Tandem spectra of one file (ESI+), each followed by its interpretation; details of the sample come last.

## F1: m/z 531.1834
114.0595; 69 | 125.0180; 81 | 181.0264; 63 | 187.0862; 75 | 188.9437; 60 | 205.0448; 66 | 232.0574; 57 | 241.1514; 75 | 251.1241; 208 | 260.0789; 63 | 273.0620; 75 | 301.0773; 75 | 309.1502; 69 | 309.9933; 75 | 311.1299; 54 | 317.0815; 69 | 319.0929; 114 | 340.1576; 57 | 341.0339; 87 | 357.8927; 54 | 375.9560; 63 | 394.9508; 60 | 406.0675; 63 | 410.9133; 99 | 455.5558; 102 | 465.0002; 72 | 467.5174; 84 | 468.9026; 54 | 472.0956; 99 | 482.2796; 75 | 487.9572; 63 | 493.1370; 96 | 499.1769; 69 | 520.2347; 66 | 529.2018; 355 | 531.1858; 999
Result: Ion formula C25H32NaO11+; adduct and structure open. This ion alone may not settle the call. Retention 2.1 min.

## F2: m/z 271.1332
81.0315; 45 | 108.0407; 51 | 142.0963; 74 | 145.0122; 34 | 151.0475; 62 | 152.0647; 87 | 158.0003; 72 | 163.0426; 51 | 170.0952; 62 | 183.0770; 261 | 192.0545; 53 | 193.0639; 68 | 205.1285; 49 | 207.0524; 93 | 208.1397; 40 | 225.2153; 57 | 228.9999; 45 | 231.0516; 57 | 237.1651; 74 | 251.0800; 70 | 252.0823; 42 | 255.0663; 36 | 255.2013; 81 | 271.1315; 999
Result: Ion formula probably C17H19O3+. A better scan would help confirm this. Retention 2.6 min.

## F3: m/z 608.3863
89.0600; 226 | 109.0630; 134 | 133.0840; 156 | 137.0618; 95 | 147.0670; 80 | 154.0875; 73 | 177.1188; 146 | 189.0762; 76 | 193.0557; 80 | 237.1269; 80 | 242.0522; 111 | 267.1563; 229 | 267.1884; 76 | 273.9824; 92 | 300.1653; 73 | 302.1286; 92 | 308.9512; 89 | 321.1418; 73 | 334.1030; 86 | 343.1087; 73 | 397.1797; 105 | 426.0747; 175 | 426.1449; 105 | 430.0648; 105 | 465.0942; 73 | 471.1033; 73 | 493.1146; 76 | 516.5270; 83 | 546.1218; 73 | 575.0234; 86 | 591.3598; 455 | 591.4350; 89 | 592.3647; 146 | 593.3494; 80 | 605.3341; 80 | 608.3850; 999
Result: Ion formula C26H58NO14+; adduct and structure open. A better scan would help confirm this. Retention 2.8 min.

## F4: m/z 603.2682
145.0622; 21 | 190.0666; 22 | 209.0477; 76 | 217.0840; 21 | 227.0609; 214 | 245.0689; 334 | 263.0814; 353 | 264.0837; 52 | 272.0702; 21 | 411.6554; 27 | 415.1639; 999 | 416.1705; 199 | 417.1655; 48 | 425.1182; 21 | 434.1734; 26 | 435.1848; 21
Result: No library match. Formula candidates: C32H40N2NaO8+ (90% of fragment height). Retention 2.9 min.

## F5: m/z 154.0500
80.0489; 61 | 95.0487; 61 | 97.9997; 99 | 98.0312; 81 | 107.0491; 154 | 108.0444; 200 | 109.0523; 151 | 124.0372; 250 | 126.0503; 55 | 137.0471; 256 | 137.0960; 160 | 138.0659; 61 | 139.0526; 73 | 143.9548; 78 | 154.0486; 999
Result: Ion C7H8NO3+, likely [M+H]+ of C7H7NO3; structure open. Retention 3.3 min.

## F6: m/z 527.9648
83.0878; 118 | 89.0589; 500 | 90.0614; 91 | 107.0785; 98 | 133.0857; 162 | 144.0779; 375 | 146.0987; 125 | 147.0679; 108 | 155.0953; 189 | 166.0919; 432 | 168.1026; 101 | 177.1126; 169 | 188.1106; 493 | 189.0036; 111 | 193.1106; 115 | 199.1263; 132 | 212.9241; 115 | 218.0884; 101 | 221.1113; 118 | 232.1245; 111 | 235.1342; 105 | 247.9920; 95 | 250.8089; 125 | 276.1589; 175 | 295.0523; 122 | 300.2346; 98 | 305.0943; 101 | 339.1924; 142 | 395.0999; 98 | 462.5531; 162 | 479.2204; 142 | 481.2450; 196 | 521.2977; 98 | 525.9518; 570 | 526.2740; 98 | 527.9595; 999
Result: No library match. Formula: undetermined. Fragments with one fitting formula: 133.0857 C6H13O3+, 89.0589 C4H9O2+. Commonly read as 133.0857 (polyethylene glycol unit), 89.0589 (polyethylene glycol unit), though other structures fit. Retention 3.7 min.

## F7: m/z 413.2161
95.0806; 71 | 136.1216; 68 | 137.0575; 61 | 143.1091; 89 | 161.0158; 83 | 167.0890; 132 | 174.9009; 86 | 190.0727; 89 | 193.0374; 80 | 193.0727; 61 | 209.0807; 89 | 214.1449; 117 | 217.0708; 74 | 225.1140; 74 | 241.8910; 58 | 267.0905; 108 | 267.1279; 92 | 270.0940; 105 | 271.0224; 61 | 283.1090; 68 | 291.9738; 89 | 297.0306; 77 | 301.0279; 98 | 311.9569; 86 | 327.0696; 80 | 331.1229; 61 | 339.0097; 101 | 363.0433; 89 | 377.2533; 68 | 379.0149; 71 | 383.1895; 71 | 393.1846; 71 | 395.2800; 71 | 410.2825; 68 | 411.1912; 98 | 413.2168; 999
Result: Ion formula probably C21H33O8+. A better scan would help confirm this. Retention 3.8 min.

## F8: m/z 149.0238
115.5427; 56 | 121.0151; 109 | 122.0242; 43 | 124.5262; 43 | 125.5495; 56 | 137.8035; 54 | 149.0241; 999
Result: Ion formula probably C8H5O3+. A better scan would help confirm this. Retention 4.5 min.

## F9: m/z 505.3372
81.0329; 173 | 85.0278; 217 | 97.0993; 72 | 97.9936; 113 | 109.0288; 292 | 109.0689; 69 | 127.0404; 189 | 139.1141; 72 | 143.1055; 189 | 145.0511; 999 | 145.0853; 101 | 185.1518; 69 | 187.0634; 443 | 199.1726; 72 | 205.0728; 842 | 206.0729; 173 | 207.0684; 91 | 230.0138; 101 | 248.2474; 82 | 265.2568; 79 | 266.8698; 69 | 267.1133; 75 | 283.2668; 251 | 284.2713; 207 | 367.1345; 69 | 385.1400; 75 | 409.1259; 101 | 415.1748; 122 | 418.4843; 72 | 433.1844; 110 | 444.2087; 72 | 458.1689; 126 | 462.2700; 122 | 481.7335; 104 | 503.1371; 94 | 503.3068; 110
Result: Ion C26H49O9+, likely [M+H]+ of C26H48O9; structure open. Some main peaks are unassigned, so the spectrum may be mixed. Retention 5.7 min.

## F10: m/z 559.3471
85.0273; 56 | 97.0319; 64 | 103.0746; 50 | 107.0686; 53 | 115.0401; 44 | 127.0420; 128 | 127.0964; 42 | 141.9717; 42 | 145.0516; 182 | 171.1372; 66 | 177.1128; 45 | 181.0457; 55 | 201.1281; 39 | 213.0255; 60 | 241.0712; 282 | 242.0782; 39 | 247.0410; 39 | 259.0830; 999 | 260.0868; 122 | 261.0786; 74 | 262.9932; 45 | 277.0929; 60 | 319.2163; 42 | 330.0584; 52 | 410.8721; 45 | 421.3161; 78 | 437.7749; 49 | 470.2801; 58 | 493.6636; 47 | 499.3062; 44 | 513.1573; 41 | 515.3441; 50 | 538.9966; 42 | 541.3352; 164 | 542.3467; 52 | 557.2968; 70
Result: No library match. Formula candidates: C30H47N4O6+ (89% of fragment height). Neutral losses: H2O to 541.3352. Retention 5.7 min.

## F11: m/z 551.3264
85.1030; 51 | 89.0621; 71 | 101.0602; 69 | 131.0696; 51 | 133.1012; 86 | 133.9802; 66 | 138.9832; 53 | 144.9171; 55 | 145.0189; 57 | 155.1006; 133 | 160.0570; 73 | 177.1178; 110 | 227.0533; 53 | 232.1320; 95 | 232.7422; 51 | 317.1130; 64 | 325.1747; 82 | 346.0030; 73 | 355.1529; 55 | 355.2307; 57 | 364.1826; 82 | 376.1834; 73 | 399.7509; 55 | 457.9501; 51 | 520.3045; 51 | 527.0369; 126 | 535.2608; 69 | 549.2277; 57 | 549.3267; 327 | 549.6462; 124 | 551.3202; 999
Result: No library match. Formula: undetermined. Fragments with one fitting formula: 133.1012 C10H13+, 101.0602 C5H9O2+. Retention 6.1 min.

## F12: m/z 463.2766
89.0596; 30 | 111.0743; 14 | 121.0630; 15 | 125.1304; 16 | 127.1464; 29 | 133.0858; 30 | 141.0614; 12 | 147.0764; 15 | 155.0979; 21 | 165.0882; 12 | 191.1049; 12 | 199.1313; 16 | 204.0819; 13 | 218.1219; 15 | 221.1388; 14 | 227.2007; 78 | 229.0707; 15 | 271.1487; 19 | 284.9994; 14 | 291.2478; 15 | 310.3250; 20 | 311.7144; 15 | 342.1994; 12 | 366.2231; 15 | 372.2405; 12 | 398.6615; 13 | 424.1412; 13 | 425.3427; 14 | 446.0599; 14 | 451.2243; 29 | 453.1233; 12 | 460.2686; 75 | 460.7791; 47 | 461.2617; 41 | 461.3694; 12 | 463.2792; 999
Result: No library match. Formula: undetermined. Fragments with one fitting formula: 147.0764 C5H11N2O3+, 133.0858 C6H13O3+, 89.0596 C4H9O2+. Commonly read as 133.0858 (polyethylene glycol unit), 89.0596 (polyethylene glycol unit), though other structures fit. Retention 6.2 min.

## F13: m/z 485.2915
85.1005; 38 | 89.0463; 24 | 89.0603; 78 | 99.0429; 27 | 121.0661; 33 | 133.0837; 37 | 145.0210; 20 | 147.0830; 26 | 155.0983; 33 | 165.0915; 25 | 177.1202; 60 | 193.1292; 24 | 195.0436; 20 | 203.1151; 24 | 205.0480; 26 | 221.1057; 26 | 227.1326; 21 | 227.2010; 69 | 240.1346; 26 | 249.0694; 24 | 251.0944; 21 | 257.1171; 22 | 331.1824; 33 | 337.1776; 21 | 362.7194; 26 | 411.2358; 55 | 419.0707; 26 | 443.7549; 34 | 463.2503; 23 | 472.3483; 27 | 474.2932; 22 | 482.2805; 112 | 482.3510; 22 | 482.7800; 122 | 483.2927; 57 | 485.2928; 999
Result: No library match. Formula: undetermined. Fragments with one fitting formula: 165.0915 C10H13O2+, 89.0603 C4H9O2+, 85.1005 C6H13+. Commonly read as 89.0603 (polyethylene glycol unit), though other structures fit. Retention 6.2 min.

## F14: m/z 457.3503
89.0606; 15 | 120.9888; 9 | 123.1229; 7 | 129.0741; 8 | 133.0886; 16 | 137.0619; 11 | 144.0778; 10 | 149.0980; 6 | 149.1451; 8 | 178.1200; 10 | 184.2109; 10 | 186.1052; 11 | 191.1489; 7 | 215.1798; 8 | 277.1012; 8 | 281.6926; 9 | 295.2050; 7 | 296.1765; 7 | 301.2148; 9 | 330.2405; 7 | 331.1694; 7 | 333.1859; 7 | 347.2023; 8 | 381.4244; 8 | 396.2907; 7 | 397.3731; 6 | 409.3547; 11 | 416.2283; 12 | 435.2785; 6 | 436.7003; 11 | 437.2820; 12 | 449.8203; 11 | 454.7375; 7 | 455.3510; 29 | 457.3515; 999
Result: Ion formula probably C24H50NaO6+. This ion alone may not settle the call. Retention 7.0 min.

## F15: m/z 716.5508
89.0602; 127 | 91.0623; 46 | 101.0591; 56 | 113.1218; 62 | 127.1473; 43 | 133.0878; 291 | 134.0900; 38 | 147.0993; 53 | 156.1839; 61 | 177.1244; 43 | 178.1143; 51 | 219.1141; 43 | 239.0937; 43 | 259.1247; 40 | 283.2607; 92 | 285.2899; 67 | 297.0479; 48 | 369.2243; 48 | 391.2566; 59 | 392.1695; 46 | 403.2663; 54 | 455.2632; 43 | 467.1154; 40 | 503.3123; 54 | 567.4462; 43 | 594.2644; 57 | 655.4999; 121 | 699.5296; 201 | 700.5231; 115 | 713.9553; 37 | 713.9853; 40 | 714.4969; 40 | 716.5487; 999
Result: Ion formula probably C36H78NO12+. Retention 7.0 min.

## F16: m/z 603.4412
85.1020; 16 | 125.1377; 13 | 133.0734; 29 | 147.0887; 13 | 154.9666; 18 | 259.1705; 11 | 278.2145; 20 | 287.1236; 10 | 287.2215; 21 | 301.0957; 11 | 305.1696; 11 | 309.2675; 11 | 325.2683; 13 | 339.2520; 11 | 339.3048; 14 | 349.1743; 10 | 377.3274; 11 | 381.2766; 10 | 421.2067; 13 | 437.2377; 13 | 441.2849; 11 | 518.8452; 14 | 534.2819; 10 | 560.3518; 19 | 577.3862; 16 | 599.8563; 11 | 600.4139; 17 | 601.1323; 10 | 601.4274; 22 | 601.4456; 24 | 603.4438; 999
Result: Ion formula probably C31H64NaO9+. This ion alone may not settle the call. Retention 7.2 min.
